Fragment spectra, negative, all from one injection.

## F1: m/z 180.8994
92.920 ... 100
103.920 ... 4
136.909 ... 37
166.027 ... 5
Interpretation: Likely inorganic or metal-containing ion.

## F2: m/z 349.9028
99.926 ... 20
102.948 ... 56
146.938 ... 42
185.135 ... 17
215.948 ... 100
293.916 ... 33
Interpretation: Likely inorganic or metal-containing ion.

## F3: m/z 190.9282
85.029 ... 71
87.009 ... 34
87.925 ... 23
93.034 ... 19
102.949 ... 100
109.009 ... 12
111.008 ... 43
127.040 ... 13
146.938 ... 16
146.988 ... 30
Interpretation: Neutral losses: CO2 to 146.938.
